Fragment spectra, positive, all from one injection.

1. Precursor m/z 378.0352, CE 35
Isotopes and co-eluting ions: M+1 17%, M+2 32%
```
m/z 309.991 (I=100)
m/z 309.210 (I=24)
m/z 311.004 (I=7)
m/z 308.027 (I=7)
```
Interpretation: Reads as inorganic or metal-containing ion. This scan alone may not settle the call. Confidence 0.78. tR 1224 s.

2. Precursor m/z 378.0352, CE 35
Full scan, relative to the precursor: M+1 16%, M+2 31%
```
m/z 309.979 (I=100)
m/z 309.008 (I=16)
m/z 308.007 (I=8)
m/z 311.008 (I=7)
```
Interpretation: Reads as inorganic or metal-containing ion. This scan alone may not settle the call. Confidence 0.78. tR 1222 s.

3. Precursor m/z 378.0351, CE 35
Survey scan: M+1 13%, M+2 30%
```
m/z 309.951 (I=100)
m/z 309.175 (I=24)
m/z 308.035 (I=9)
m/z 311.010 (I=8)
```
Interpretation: Reads as inorganic or metal-containing ion. This scan alone may not settle the call. Confidence 0.78. tR 1217 s.

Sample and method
Listed for the study as a whole: Jatropha curcas, blank sample
Instrument: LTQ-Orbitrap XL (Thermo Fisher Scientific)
Sample metadata: tissue: fruit; dev stage: stage 4; isolate: KDRI2022_SE15_JC0004; organism: Jatropha curcas
Dataset: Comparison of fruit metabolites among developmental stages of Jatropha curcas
